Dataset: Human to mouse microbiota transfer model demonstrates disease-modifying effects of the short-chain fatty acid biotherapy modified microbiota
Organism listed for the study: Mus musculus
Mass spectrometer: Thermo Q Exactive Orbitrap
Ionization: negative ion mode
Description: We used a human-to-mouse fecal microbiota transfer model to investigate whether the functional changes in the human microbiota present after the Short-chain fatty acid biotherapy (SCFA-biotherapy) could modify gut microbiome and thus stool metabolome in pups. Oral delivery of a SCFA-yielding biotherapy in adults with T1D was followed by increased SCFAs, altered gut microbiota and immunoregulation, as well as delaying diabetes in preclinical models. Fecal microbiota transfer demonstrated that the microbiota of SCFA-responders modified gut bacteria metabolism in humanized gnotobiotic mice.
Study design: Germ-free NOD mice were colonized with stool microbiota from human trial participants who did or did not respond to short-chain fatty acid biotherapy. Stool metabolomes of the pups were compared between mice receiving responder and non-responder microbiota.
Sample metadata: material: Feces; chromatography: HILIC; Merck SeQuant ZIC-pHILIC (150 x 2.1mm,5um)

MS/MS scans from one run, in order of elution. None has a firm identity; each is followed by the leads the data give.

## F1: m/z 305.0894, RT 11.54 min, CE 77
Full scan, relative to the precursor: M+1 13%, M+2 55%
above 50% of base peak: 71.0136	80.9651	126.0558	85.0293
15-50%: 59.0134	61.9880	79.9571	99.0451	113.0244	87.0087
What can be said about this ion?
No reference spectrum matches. No confident formula. By mass alone: 126.0558 C6H8NO2-, 113.0244 C5H5O3-, 99.0451 C5H7O2-, 87.0087 C3H3O3-, 85.0293 C4H5O2-, 71.0136 C3H3O2-, 59.0134 C2H3O2-. Often a marker: 113.0244 (hexuronic acid or hexose fragment); isomers are possible.

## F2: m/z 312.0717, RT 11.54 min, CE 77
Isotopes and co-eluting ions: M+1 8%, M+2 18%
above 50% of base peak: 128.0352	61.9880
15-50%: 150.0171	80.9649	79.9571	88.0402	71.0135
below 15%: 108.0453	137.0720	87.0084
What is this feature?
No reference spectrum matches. Tentative formulas, best first: C13H14NO8- (score 0.70, explains 78%). Under C13H14NO8-: fragment formulas: 128.0352 C5H6NO3-, 108.0453 C6H6NO-, 88.0402 C3H6NO2-, 87.0084 C3H3O3-, 71.0135 C3H3O2-.

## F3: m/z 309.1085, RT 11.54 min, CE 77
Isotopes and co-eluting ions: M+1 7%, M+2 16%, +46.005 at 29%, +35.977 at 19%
above 50% of base peak: 149.0718 [C8H9N2O-]	79.9572	61.9880	80.9650	96.9601
15-50%: 59.0135 [C2H3O2-]	71.0136 [C3H3O2-]	89.0065	141.0169	107.0615 [C6H7N2-]
What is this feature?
Best ion formula, uncertain: C14H17N2O6-. The call may need more than this one scan. Confidence 0.74.

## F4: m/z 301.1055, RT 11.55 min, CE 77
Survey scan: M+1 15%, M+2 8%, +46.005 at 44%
above 50% of base peak: 110.0247 [C5H4NO2-]
15-50%: 61.9880	239.1034 [C11H15N2O4- loss of CH2O3]	149.0718 [C8H9N2O-]	112.0404 [C5H6NO2-]	59.0135 [C2H3O2-]	71.0136 [C3H3O2-]	195.1141 [C10H15N2O2-]
below 15%: 96.0455 [C5H6NO-]	166.0986
Which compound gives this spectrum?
Best ion formula, uncertain: C12H17N2O7-. Confidence 0.88.

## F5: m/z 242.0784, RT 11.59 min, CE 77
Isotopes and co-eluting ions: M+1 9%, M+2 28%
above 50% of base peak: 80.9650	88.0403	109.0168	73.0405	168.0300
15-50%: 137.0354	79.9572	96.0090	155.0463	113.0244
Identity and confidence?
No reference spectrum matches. No confident formula. By mass alone: 155.0463 C6H7N2O3-, 113.0244 C5H5O3-, 96.0090 C4H2NO2-, 88.0403 C3H6NO2-, 73.0405 C2H5N2O-. Often a marker: 113.0244 (hexuronic acid or hexose fragment); isomers are possible.

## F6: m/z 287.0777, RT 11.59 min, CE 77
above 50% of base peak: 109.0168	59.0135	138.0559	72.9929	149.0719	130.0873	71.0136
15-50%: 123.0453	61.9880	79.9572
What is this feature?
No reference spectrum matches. No confident formula. By mass alone: 138.0559 C7H8NO2-, 123.0453 C7H7O2-, 72.9929 C2HO3-, 71.0136 C3H3O2-, 59.0135 C2H3O2-. The spectrum may be mixed.

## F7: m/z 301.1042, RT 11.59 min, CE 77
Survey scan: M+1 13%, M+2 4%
above 50% of base peak: 110.0247 [C5H4NO2-]
15-50%: 239.1034 [C11H15N2O4- loss of CH2O3]	61.9880
below 15%: 112.0403 [C5H6NO2-]	59.0135 [C2H3O2-]	195.1137 [C10H15N2O2-]	149.0721 [C8H9N2O-]	71.0135 [C3H3O2-]	80.9650	96.0454 [C5H6NO-]
What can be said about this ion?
Best ion formula, uncertain: C12H17N2O7-. Confidence 0.88.

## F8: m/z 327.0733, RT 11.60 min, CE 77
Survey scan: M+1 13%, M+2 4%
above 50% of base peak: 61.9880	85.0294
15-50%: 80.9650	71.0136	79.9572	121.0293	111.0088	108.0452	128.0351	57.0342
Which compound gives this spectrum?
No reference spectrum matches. No confident formula. By mass alone: 128.0351 C5H6NO3-, 111.0088 C5H3O3-, 108.0452 C6H6NO-, 85.0294 C4H5O2-, 71.0136 C3H3O2-, 57.0342 C3H5O-.

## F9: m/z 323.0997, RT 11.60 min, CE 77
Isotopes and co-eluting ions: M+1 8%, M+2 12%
above 50% of base peak: 87.0087 [C3H3O3-]	71.0135 [C3H3O2-]	80.9650
15-50%: 61.9880	79.9571	59.0134 [C2H3O2-]	85.0293 [C4H5O2-]	101.0244 [C4H5O3-]	261.0854	89.0244 [C3H5O3-]
Identity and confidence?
Best ion formula, uncertain: C12H19O10-. Confidence 0.77.

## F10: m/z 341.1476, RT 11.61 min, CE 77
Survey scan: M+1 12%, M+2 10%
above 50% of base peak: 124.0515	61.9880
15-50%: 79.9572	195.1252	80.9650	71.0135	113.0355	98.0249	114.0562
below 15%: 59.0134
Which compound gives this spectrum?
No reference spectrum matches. No confident formula. By mass alone: 124.0515 C5H6N3O-, 114.0562 C5H8NO2-, 113.0355 C4H5N2O2-, 98.0249 C4H4NO2-, 71.0135 C3H3O2-, 59.0134 C2H3O2-.

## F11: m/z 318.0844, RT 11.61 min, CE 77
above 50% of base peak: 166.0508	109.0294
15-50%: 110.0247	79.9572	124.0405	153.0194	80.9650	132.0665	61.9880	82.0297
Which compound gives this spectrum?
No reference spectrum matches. No confident formula. By mass alone: 132.0665 C5H10NO3-, 124.0405 C6H6NO2-, 110.0247 C5H4NO2-, 109.0294 C6H5O2-, 82.0297 C4H4NO-.

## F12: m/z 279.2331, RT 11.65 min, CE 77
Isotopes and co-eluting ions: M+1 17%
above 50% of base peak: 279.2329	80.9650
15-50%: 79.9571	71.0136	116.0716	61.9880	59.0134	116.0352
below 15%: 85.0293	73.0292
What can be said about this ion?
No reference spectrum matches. No confident formula. By mass alone: 85.0293 C4H5O2-, 73.0292 C3H5O2-, 71.0136 C3H3O2-, 59.0134 C2H3O2-.

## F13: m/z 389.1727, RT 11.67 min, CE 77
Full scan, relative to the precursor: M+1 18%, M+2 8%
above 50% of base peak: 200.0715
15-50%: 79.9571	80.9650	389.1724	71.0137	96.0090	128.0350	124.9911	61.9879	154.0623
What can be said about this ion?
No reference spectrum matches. No confident formula. By mass alone: 154.0623 C6H8N3O2-, 128.0350 C5H6NO3-, 96.0090 C4H2NO2-, 71.0137 C3H3O2-.

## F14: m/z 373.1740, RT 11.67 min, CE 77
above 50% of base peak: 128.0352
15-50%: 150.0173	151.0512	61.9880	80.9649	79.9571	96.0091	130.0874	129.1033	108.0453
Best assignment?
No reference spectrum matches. Tentative formulas, best first: C16H21N8O3- (score 0.20, explains 89%). By mass alone: 130.0874 C6H12NO2-, 129.1033 C6H13N2O-, 128.0352 C5H6NO3-, 108.0453 C6H6NO-, 96.0091 C4H2NO2-. The spectrum may be mixed.

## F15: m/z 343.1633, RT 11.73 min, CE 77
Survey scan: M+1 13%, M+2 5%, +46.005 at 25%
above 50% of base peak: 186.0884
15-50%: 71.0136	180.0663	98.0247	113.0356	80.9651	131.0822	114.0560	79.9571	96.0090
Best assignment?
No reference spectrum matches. No confident formula. By mass alone: 131.0822 C5H11N2O2-, 114.0560 C5H8NO2-, 113.0356 C4H5N2O2-, 98.0247 C4H4NO2-, 96.0090 C4H2NO2-, 71.0136 C3H3O2-.

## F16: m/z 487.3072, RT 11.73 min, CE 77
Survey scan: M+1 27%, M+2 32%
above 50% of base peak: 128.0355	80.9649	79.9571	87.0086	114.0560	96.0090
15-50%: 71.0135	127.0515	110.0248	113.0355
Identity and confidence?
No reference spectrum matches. No confident formula. By mass alone: 128.0355 C5H6NO3-, 127.0515 C5H7N2O2-, 114.0560 C5H8NO2-, 113.0355 C4H5N2O2-, 110.0248 C5H4NO2-, 96.0090 C4H2NO2-, 87.0086 C3H3O3-, 71.0135 C3H3O2-.

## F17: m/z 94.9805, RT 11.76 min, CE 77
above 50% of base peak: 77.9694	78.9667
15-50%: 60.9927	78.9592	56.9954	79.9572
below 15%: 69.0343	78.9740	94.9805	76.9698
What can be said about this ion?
Reads as inorganic or metal-containing ion. Confidence 0.80.

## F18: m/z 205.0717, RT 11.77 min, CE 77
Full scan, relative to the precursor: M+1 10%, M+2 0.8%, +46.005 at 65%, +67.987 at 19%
above 50% of base peak: 115.0399 [C5H7O3- loss of C3H6O3]	160.0403
15-50%: 162.0560	71.0500 [C4H7O-]	73.0292 [C3H5O2-]	83.0501 [C5H7O-]	205.0717 [precursor]	59.0135 [C2H3O2-]	79.9572	71.0136 [C3H3O2-]
Best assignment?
Likely formula C8H14O6 ([M-H]-, ion C8H13O6-). Confidence 0.85.

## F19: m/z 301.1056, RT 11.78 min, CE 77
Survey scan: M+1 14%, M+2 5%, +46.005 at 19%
above 50% of base peak: 110.0246 [C5H4NO2-]
15-50%: 239.1034 [C11H15N2O4- loss of CH2O3]
below 15%: 195.1138 [C10H15N2O2-]	112.0403 [C5H6NO2-]	180.0901	125.0354 [C5H5N2O2-]	177.1033 [C10H13N2O-]	111.0279	96.0454 [C5H6NO-]	128.0717 [C6H10NO2-]
Annotation?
Likely formula C12H18N2O7 ([M-H]-, ion C12H17N2O7-). Confidence 0.87.
Chance of each structure for C12H18N2O7 [M-H]-: NC(CCCCN1C(=O)CC(O)(CC(=O)O)C1=O)C(=O)O, p=0.18 | NCCCCC1OC(=O)CC2(O)CC(=O)OC1(N)OC2=O, p=0.03 | none of these, p=0.79

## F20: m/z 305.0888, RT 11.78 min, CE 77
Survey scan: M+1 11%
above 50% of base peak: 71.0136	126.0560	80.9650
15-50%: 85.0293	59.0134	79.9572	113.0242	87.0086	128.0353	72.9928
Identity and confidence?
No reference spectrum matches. No confident formula. By mass alone: 128.0353 C5H6NO3-, 126.0560 C6H8NO2-, 113.0242 C5H5O3-, 87.0086 C3H3O3-, 85.0293 C4H5O2-, 72.9928 C2HO3-, 71.0136 C3H3O2-, 59.0134 C2H3O2-. Often a marker: 113.0242 (hexuronic acid or hexose fragment); isomers are possible.

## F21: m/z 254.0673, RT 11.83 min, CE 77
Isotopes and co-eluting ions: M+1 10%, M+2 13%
above 50% of base peak: 128.0353 [C5H6NO3-]	210.0770 [C10H12NO4- loss of CO2]	254.0667 [precursor]	182.0822 [C9H12NO3- loss of C2O3]	69.0343 [C4H5O-]
15-50%: 59.0135 [C2H3O2-]	71.0136 [C3H3O2-]	126.0558 [C6H8NO2-]	80.9651	79.9571
What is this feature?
Likely formula C11H13NO6 ([M-H]-, ion C11H12NO6-). Confidence 0.85.

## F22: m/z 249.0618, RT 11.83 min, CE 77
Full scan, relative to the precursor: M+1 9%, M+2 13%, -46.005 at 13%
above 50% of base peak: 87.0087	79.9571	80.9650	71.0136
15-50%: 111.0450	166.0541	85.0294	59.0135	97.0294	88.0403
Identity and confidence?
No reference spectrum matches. Tentative formulas, best first: C10H17O3S2- (score 0.11, explains 79%). Neutral losses: C6H10O5 to 87.0087. By mass alone: 111.0450 C6H7O2-, 97.0294 C5H5O2-, 88.0403 C3H6NO2-, 87.0087 C3H3O3-, 85.0294 C4H5O2-, 71.0136 C3H3O2-, 59.0135 C2H3O2-.

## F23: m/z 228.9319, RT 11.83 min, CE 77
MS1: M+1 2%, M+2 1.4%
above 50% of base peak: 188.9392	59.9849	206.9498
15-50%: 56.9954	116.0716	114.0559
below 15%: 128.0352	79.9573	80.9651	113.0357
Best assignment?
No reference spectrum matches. No confident formula.

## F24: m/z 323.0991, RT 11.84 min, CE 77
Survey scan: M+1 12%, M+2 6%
above 50% of base peak: 87.0086 [C3H3O3-]	71.0136 [C3H3O2-]
15-50%: 261.0855	59.0134 [C2H3O2-]	142.0509	80.9651	101.0242 [C4H5O3-]	89.0243 [C3H5O3-]	85.0294 [C4H5O2-]	113.0244 [C5H5O3-]
What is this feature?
Best ion formula, uncertain: C12H19O10-. Confidence 0.77.

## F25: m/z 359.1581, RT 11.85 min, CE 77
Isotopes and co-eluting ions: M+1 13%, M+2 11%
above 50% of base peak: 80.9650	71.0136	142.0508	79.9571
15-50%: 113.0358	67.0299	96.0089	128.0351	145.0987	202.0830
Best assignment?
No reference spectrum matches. No confident formula. By mass alone: 142.0508 C6H8NO3-, 128.0351 C5H6NO3-, 113.0358 C4H5N2O2-, 96.0089 C4H2NO2-, 71.0136 C3H3O2-, 67.0299 C3H3N2-.

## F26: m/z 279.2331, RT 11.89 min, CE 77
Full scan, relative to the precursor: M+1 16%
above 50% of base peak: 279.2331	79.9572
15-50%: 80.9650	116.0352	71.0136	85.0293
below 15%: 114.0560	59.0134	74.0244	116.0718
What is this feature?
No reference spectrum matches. No confident formula. By mass alone: 85.0293 C4H5O2-, 74.0244 C2H4NO2-, 71.0136 C3H3O2-, 59.0134 C2H3O2-. Often a marker: 74.0244 (glycinate); isomers are possible.

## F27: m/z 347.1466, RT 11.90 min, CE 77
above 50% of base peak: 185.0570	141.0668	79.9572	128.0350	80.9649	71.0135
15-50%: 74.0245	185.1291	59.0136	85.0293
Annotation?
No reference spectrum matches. No confident formula. By mass alone: 141.0668 C6H9N2O2-, 128.0350 C5H6NO3-, 85.0293 C4H5O2-, 74.0245 C2H4NO2-, 71.0135 C3H3O2-, 59.0136 C2H3O2-. Often a marker: 74.0245 (glycinate); isomers are possible. The spectrum may be mixed.

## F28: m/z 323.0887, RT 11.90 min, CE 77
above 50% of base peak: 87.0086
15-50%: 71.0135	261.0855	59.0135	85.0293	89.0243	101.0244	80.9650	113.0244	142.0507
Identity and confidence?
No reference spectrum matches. Tentative formulas, best first: C14H15N2O7- (score 0.45, explains 87%). By mass alone: 142.0507 C6H8NO3-, 113.0244 C5H5O3-, 101.0244 C4H5O3-, 89.0243 C3H5O3-, 87.0086 C3H3O3-, 85.0293 C4H5O2-, 71.0135 C3H3O2-, 59.0135 C2H3O2-. Often a marker: 113.0244 (hexuronic acid or hexose fragment), 89.0243 (lactate); isomers are possible. The spectrum may be mixed.

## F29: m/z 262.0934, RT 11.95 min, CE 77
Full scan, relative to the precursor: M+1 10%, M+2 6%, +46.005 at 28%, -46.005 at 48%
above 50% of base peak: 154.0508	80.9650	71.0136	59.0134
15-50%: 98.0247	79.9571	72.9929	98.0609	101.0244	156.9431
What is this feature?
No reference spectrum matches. No confident formula. Neutral losses: C8H13NO5 to 59.0134. By mass alone: 154.0508 C7H8NO3-, 101.0244 C4H5O3-, 98.0609 C5H8NO-, 98.0247 C4H4NO2-, 72.9929 C2HO3-, 71.0136 C3H3O2-, 59.0134 C2H3O2-.

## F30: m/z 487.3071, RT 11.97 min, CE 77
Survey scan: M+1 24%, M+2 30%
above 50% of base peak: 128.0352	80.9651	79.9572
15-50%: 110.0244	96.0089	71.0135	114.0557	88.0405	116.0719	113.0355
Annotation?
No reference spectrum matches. No confident formula. By mass alone: 128.0352 C5H6NO3-, 116.0719 C5H10NO2-, 114.0557 C5H8NO2-, 113.0355 C4H5N2O2-, 110.0244 C5H4NO2-, 96.0089 C4H2NO2-, 88.0405 C3H6NO2-, 71.0135 C3H3O2-.

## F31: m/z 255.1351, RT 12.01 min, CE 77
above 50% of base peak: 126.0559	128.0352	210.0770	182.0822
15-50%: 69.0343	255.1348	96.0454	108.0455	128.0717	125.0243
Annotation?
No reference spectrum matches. Tentative formulas, best first: C12H19N2O4- (score 0.76, explains 89%). Top candidate: [M-H]- of C12H20N2O4. Under C12H19N2O4-: fragments: 210.0770 C10H12NO4-, 182.0822 C9H12NO3-, 128.0717 C6H10NO2-, 128.0352 C5H6NO3-, 126.0559 C6H8NO2-, 125.0243 C6H5O3-, 108.0455 C6H6NO-, 96.0454 C5H6NO-, 69.0343 C4H5O-. Neutral losses: C2H7N to 210.0770. The spectrum may be mixed.

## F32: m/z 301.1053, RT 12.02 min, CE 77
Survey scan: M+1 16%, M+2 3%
above 50% of base peak: 110.0246 [C5H4NO2-]
15-50%: 239.1034 [C11H15N2O4- loss of CH2O3]
below 15%: 195.1137 [C10H15N2O2-]	112.0403 [C5H6NO2-]	125.0355 [C5H5N2O2-]	180.0902	111.0279
What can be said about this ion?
Likely formula C12H18N2O7 ([M-H]-, ion C12H17N2O7-). Confidence 0.87.
Chance of each structure for C12H18N2O7 [M-H]-: NC(CCCCN1C(=O)CC(O)(CC(=O)O)C1=O)C(=O)O, p=0.18 | NCCCCC1OC(=O)CC2(O)CC(=O)OC1(N)OC2=O, p=0.03 | none of these, p=0.79

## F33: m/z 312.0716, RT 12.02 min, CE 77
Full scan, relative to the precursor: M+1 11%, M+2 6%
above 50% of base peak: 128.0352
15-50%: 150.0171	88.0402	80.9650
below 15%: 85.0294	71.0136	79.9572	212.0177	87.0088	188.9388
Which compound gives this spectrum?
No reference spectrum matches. Tentative formulas, best first: C13H14NO8- (score 0.74, explains 74%). Top candidate: [M-H]- of C13H15NO8. Under C13H14NO8-: peaks explained: 128.0352 C5H6NO3-, 88.0402 C3H6NO2-, 87.0088 C3H3O3-, 85.0294 C4H5O2-, 71.0136 C3H3O2-.

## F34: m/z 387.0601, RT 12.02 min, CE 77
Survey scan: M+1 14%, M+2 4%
above 50% of base peak: 80.9650 [HO3S-]
15-50%: 89.0243 [C3H5O3-]	71.0136 [C3H3O2-]	59.0135 [C2H3O2-]
below 15%: 101.0243 [C4H5O3-]	79.9572	85.0294 [C4H5O2-]	113.0244 [C5H5O3-]	82.9608	387.0607 [precursor]
Which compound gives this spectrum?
Likely formula C12H20O12S ([M-H]-, ion C12H19O12S-). Confidence 0.88.
